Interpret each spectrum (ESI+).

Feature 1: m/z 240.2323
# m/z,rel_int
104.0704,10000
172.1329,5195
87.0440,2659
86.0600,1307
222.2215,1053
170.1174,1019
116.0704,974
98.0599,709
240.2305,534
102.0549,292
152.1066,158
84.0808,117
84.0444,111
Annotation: Tentative composition C15H30NO+. Much of the strong signal is not assigned to this ion. Retention time: 308 s.

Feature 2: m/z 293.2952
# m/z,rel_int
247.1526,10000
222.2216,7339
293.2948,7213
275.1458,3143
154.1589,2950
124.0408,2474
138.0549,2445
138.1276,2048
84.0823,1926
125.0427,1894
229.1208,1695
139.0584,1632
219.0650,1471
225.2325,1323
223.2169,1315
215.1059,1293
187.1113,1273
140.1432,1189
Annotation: Composition C19H37N2+; not identified further. This scan alone may not settle the call. Retention time: 309 s.

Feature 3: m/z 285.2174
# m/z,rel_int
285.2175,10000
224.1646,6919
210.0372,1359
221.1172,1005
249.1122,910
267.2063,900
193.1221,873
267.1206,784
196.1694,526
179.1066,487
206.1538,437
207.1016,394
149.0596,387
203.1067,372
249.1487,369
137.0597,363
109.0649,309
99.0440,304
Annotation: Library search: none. Formula candidates: C15H29N2O3+ (score 0.83, explains 57%). The first would be C15H28N2O3 as [M+H]+. If C15H29N2O3+: main product ions: 267.2063 C15H27N2O2+, 224.1646 C13H22NO2+, 206.1538 C13H20NO+, 196.1694 C12H22NO+, 193.1221 C12H17O2+, 149.0596 C9H9O2+, 137.0597 C8H9O2+, 109.0649 C7H9O+, 99.0440 C5H7O2+. Neutral losses: H2O to 267.2063. Retention time: 310 s.

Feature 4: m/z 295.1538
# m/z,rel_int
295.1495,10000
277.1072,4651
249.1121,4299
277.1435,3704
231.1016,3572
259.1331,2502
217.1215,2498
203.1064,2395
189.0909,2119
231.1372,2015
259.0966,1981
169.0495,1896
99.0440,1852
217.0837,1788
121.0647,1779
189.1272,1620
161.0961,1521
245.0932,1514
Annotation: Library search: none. Formula: undetermined. Neutral losses: H2O to 277.1435, 2 H2O to 259.1331, C2H6O to 249.1121, CH2O2 + H2O to 231.1372. Small ions: 169.0495 C8H9O4+, 121.0647 C8H9O+, 99.0440 C5H7O2+. Retention time: 311 s.

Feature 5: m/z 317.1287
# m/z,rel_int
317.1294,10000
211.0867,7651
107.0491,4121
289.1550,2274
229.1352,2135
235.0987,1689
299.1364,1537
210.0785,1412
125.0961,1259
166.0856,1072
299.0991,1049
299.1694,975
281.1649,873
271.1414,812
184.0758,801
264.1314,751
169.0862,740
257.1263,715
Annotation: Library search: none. Formula candidates: C20H17N2O2+ (score 0.30, explains 40%). Small ions: 125.0961 C8H13O+, 107.0491 C7H7O+. Retention time: 314 s.

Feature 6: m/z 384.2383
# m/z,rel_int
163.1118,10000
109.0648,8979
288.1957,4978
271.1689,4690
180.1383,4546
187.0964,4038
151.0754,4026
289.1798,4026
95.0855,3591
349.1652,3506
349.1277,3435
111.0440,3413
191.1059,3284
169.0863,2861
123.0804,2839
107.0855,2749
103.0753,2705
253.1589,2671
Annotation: Tentative composition C20H34NO6+. Retention time: 316 s.
Peaks: 289.1798 C18H25O3+ (C2H9NO3 lost); 288.1957 C18H26NO2+ (C2H8O4 lost); 271.1689 C18H23O2+; 253.1589 C18H21O+; 191.1059 C12H15O2+; 187.0964 C9H15O4+; 180.1383 C11H18NO+; 169.0863 C9H13O3+; 163.1118 C11H15O+; 151.0754 C9H11O2+; 123.0804 C8H11O+; 111.0440 C6H7O2+; 109.0648 C7H9O+; 107.0855 C8H11+; 103.0753 C5H11O2+; 95.0855 C7H11+

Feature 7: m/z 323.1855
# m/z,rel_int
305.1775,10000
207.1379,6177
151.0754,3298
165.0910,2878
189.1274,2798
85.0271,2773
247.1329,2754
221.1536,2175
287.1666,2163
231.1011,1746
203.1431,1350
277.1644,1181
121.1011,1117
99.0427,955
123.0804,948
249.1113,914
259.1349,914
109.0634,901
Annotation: Likely formula C18H26O5 ([M+H]+, ion C18H27O5+). Retention time: 317 s.
Peaks: 249.1113 C14H17O4+ (C4H10O lost); 247.1329 C15H19O3+ (C3H8O2 lost); 221.1536 C14H21O2+; 207.1379 C13H19O2+; 203.1431 C14H19O+; 189.1274 C13H17O+; 165.0910 C10H13O2+; 151.0754 C9H11O2+; 123.0804 C8H11O+

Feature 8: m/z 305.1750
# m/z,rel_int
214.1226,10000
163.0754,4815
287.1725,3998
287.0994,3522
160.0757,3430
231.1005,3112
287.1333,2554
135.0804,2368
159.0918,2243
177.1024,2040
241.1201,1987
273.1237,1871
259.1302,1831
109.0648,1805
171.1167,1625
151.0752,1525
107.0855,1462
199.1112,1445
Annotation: Tentative composition C18H25O4+. Retention time: 318 s.

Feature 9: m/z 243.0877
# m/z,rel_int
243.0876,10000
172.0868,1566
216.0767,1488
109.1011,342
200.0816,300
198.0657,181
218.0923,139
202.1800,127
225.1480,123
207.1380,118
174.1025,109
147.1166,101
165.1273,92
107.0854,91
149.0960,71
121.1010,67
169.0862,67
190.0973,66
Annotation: [M+H]+ of C12H10N4O2; best candidate, uncertain: lumichrome, Cc1cc2nc3[nH]c(=O)[nH]c(=O)c3nc2cc1C. Likely class: Pteridines and derivatives. This scan alone may not settle the call. Retention time: 319 s.
Possible structures for C12H10N4O2 [M+H]+ (probability): lumichrome, Cc1cc2nc3[nH]c(=O)[nH]c(=O)c3nc2cc1C, p=0.59; 8,9-dimethyl-1H-pyrimido[5,4-c]cinnoline-2,4-dione, Cc1cc2nnc3c(=O)[nH]c(=O)[nH]c3c2cc1C, p=0.11; 1,8-dimethylbenzo[g]pteridine-2,4-dione, Cc1ccc2nc3c(=O)[nH]c(=O)n(C)c3nc2c1, p=0.05; none of these, p=0.25
Peaks: 243.0876 C12H11N4O2+ precursor; 216.0767 C11H10N3O2+ (HCN lost); 200.0816 C11H10N3O+ (HNCO lost); 198.0657 C11H8N3O+ (CH3NO lost); 172.0868 C10H10N3+ (C2HNO2 lost)

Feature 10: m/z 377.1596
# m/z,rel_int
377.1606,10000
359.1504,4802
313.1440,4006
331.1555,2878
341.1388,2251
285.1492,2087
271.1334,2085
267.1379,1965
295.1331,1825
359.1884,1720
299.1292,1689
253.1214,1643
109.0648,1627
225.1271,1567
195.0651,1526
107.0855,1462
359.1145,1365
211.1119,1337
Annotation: Likely formula C20H24O7 ([M+H]+, ion C20H25O7+). Retention time: 320 s.
Possible structures for C20H24O7 [M+H]+ (probability): Ailanthone, C=C1C(O)C2(O)OCC34C(CC5C(C)=CC(=O)C(O)C5(C)C23)OC(=O)CC14, p=0.19; Shinjudilactone, CC1=CC(=O)C(O)C2(C)C1CC1OC(=O)CC3C(C)C4(O)C(=O)OCC13C42, p=0.03; none of these, p=0.78
Peaks: 377.1606 C20H25O7+ precursor; 341.1388 C20H21O5+ (2 H2O lost); 313.1440 C19H21O4+ (CH2O2 + H2O lost); 295.1331 C19H19O3+ (CH6O4 lost); 285.1492 C18H21O3+ (C2H4O4 lost); 271.1334 C17H19O3+; 267.1379 C18H19O2+; 253.1214 C17H17O2+; 225.1271 C16H17O+; 211.1119 C15H15O+; 195.0651 C10H11O4+; 109.0648 C7H9O+; 107.0855 C8H11+

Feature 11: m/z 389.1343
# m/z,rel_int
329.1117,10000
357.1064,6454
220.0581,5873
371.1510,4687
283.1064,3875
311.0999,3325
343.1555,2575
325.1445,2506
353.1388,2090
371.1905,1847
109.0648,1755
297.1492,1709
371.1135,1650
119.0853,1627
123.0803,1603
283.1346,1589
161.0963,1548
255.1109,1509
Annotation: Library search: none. Formula: undetermined. Small ions: 123.0803 C8H11O+, 119.0853 C9H11+, 109.0648 C7H9O+. Retention time: 321 s.

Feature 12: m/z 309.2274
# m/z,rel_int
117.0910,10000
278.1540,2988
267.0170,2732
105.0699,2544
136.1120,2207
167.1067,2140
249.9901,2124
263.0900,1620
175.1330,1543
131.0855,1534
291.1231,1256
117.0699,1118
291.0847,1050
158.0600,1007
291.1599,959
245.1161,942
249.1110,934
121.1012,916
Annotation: Tentatively PPG (5), CC(O)COC(C)COC(C)COC(C)COC(C)CO or a related isomer (C15H32O6, [M+H]+). Retention time: 323 s.
Possible structures for C15H32O6 [M+H]+ (probability): PPG (5), CC(O)COC(C)COC(C)COC(C)COC(C)CO, p=0.23; OCCCOCCCOCCCOCCCOCCCO, p=0.05; none of these, p=0.72
Peaks: 175.1330 C9H19O3+; 167.1067 C10H15O2+; 131.0855 C10H11+; 117.0910 C6H13O2+; 117.0699 C9H9+; 105.0699 C8H9+

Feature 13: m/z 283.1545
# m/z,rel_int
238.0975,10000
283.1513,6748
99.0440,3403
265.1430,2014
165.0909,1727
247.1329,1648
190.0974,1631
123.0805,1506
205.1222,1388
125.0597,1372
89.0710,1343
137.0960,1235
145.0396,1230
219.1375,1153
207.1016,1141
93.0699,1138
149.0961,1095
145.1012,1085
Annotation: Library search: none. Formula: undetermined. Neutral losses: H2O to 265.1430, 2 H2O to 247.1329, C2H7N to 238.0975, C6H10O4 to 137.0960. Small ions: 149.0961 C10H13O+, 145.1012 C11H13+, 137.0960 C9H13O+, 125.0597 C7H9O2+, 123.0805 C8H11O+, 99.0440 C5H7O2+, 93.0699 C7H9+, 89.0710 C3H9N2O+. Retention time: 325 s.

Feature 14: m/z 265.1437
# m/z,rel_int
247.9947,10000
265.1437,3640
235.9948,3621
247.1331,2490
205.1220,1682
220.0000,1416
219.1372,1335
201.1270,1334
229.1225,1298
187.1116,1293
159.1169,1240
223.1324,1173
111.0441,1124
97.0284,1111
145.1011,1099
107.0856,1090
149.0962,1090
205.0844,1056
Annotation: Composition C15H21O4+; not identified further. Retention time: 325 s.
Peaks: 265.1437 C15H21O4+ precursor; 247.1331 C15H19O3+ (H2O lost); 229.1225 C15H17O2+ (2 H2O lost); 223.1324 C13H19O3+ (C2H2O lost); 219.1372 C14H19O2+ (CH2O2 lost); 205.1220 C13H17O2+ (C2H4O2 lost); 201.1270 C14H17O+ (CH2O2 + H2O lost); 187.1116 C13H15O+ (C2H6O3 lost); 159.1169 C12H15+; 149.0962 C10H13O+; 145.1011 C11H13+; 111.0441 C6H7O2+; 107.0856 C8H11+; 97.0284 C5H5O2+

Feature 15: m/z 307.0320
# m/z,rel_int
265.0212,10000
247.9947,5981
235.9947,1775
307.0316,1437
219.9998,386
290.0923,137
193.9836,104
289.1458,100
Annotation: Tentative composition C12H11N4O2S2+. Retention time: 327 s.
Peaks: 307.0316 C12H11N4O2S2+ precursor; 265.0212 C10H9N4OS2+ (C2H2O lost); 247.9947 C10H6N3OS2+ (C2H5NO lost); 235.9947 C9H6N3OS2+ (C3H5NO lost)

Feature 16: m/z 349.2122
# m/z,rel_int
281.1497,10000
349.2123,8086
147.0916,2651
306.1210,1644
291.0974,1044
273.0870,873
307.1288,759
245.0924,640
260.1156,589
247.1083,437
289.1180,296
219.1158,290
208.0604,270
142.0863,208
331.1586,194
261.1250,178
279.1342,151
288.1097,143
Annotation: Composition C19H29N2O4+; not identified further. This scan alone may not settle the call. Retention time: 327 s.
Peaks: 349.2123 C19H29N2O4+ precursor; 281.1497 C14H21N2O4+ (C5H8 lost); 247.1083 C13H15N2O3+; 147.0916 C9H11N2+

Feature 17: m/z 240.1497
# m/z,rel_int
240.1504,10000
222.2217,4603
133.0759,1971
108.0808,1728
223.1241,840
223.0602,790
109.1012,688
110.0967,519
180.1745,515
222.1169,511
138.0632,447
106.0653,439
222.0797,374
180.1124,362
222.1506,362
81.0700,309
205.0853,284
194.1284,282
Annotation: Composition C15H18N3+; not identified further. Retention time: 328 s.

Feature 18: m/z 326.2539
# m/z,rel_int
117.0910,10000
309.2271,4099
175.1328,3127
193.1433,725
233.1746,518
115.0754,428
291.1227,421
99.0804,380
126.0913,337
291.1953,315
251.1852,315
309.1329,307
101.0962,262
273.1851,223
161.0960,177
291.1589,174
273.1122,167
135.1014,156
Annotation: Tentatively PPG (5), CC(O)COC(C)COC(C)COC(C)COC(C)CO or a related isomer (C15H32O6, [M+NH4]+). Likely class: Organooxygen compounds. Retention time: 328 s.
Possible structures for C15H32O6 [M+NH4]+ (probability): PPG (5), CC(O)COC(C)COC(C)COC(C)COC(C)CO, p=0.33; OCCCOCCCOCCCOCCCOCCCO, p=0.22; CC(O)COCC(C)OCC(C)OCC(C)OCC(C)O (in silico), p=0.06; CC(O)COC(C)COCC(C)OCC(C)OCC(C)O, p=0.04; CC(O)COCC(C)OC(C)COCC(C)OC(C)CO, p=0.03; none of these, p=0.32
Peaks: 309.2271 C15H33O6+ (NH3 lost); 233.1746 C12H25O4+ (C3H11NO2 lost); 193.1433 C9H21O4+; 175.1328 C9H19O3+; 117.0910 C6H13O2+; 115.0754 C6H11O2+

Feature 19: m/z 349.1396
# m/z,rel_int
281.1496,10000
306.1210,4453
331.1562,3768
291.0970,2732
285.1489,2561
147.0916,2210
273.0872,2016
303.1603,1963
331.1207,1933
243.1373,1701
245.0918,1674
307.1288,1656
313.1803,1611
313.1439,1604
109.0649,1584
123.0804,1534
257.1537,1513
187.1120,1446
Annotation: Tentative composition C17H21N2O6+. This scan alone may not settle the call. Retention time: 329 s.
Peaks: 307.1288 C15H19N2O5+ (C2H2O lost); 306.1210 C15H18N2O5+•; 291.0970 C14H15N2O5+ (C3H6O lost); 273.0872 C14H13N2O4+ (C3H8O2 lost); 245.0918 C13H13N2O3+; 243.1373 C16H19O2+; 187.1120 C13H15O+; 147.0916 C9H11N2+; 123.0804 C8H11O+; 109.0649 C7H9O+

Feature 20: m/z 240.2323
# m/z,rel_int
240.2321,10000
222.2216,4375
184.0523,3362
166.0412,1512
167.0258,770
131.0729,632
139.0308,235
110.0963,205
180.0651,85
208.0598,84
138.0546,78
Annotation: Composition C15H30NO+; not identified further. This scan alone may not settle the call. Retention time: 330 s.

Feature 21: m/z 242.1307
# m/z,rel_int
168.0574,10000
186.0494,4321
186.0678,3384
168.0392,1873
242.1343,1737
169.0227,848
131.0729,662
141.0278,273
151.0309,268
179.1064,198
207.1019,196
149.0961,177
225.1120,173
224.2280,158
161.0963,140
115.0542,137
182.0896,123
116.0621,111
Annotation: [M+H]+ of C13H20ClNO; best candidate, uncertain: threo-Dihydrobupropion, CC(NC(C)(C)C)C(O)c1cccc(Cl)c1. Retention time: 330 s.
Possible structures for C13H20ClNO [M+H]+ (probability): threo-Dihydrobupropion, CC(NC(C)(C)C)C(O)c1cccc(Cl)c1, p=0.69; none of these, p=0.31
Peaks: 186.0678 C9H13ClNO+ (C4H8 lost); 168.0574 C9H11ClN+ (C4H10O lost)

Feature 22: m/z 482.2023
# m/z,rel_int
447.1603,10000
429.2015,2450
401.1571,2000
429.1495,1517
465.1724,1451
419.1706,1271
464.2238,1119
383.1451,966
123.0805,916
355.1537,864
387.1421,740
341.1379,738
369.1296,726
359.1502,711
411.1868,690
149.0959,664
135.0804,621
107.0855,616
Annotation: Composition C23H32NO10+; not identified further. This scan alone may not settle the call. Retention time: 331 s.

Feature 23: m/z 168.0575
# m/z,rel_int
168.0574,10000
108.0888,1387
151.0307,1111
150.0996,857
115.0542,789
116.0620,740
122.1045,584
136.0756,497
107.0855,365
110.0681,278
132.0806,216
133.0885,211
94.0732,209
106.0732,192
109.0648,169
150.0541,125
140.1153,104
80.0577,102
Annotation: Composition C9H11ClN+; not identified further. May be an in-source fragment. Retention time: 335 s.

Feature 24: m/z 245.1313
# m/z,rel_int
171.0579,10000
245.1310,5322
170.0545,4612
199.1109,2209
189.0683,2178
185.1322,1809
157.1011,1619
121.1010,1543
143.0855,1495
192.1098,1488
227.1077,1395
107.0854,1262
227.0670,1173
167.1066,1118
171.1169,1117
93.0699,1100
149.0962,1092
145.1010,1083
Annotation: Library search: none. Formula: undetermined. Neutral losses: C4H8 to 189.0683. Small ions: 171.1169 C13H15+, 157.1011 C12H13+, 145.1010 C11H13+, 143.0855 C11H11+, 107.0854 C8H11+, 93.0699 C7H9+. Retention time: 336 s.

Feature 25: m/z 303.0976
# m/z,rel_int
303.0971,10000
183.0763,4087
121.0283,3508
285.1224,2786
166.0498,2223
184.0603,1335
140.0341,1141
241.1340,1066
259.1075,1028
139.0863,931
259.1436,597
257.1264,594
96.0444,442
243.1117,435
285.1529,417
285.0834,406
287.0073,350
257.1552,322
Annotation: Likely formula C15H14N2O5 ([M+H]+, ion C15H15N2O5+). Retention time: 338 s.
Peaks: 303.0971 C15H15N2O5+ precursor; 259.1075 C14H15N2O3+ (CO2 lost); 184.0603 C8H10NO4+; 183.0763 C8H11N2O3+; 166.0498 C8H8NO3+; 140.0341 C6H6NO3+; 139.0863 C7H11N2O+; 121.0283 C7H5O2+; 96.0444 C5H6NO+

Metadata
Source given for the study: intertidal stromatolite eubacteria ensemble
MS platform: Q Exactive
Method: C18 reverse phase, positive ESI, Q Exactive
Material: pool water (dissolved organic matter)
Setting: stromatolite barrage pool
Extract: methanol (100%)
Site: S8
Data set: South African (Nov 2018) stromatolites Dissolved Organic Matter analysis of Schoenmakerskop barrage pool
